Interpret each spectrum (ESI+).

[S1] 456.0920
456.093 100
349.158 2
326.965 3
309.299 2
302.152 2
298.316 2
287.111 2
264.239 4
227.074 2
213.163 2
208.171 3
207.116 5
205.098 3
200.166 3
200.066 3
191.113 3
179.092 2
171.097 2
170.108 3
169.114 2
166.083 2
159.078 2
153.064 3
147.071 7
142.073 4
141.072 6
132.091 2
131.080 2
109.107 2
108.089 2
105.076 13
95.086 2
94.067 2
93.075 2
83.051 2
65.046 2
Small ions: 159.078 C6H11N2O3+, 95.086 C7H11+. Elutes at 11.9 min.

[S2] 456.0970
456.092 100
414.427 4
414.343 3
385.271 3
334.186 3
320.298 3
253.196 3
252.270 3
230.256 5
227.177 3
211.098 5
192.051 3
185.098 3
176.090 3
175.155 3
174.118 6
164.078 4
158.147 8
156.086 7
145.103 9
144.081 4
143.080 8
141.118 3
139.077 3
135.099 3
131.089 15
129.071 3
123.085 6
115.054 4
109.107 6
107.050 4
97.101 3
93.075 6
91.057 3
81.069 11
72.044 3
Small ions: 145.103 C11H13+, 139.077 C8H11O2+, 129.071 C10H9+, 107.050 C7H7O+, 72.044 C3H6NO+. Elutes at 12.0 min.

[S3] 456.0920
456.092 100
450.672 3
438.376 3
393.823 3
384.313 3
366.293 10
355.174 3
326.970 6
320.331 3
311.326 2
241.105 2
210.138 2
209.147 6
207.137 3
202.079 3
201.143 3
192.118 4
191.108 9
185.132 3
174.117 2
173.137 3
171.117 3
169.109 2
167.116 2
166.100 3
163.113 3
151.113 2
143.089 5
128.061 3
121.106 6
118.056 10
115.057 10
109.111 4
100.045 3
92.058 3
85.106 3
Small ions: 171.117 C13H15+, 169.109 C7H13N4O+, 163.113 C11H15O+. Elutes at 12.0 min.

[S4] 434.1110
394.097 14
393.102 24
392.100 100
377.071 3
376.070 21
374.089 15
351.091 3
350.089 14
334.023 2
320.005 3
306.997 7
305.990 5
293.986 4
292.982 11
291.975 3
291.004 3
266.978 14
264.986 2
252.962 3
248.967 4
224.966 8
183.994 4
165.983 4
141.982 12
Neutral losses: C2H2O to 392.100, C2H4O2 to 374.089. Elutes at 11.9 min.

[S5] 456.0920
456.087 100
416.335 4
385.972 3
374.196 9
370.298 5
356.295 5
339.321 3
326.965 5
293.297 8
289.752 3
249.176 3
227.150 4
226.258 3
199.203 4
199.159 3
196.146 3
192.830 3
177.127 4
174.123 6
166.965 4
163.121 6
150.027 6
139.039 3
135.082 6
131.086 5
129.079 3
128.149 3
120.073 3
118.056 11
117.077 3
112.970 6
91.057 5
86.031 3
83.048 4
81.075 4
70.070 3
Small ions: 135.082 C9H11O+, 131.086 C10H11+. Elutes at 12.0 min.

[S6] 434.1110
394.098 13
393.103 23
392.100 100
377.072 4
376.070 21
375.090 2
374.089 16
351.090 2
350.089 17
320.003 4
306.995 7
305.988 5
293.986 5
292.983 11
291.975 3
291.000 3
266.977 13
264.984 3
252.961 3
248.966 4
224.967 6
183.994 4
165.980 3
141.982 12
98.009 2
Neutral losses: C2H2O to 392.100, C2H4O2 to 374.089. Elutes at 12.0 min.

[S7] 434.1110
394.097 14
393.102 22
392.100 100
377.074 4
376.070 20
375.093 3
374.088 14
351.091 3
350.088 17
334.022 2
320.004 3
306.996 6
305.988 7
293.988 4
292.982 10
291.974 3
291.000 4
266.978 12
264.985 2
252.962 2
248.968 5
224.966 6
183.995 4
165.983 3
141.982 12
Neutral losses: C2H2O to 392.100, C2H4O2 to 374.088. Elutes at 11.9 min.

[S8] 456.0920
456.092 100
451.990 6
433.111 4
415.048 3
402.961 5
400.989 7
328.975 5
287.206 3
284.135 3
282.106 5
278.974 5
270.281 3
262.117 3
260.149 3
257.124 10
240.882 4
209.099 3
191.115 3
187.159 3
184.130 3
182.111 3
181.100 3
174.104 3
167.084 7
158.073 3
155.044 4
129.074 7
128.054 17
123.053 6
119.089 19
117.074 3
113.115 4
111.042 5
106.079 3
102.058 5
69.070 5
Small ions: 174.104 C10H12N3+, 69.070 C5H9+. Elutes at 11.9 min.

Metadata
Organism: Bacillus velezensis and Rhizoctonia solani
MS platform: Xevo G2 Q-Tof
Preparation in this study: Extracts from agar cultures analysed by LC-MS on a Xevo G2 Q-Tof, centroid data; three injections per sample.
Run details: treatment: co-culture with R. solani; setting: interaction zone
Study: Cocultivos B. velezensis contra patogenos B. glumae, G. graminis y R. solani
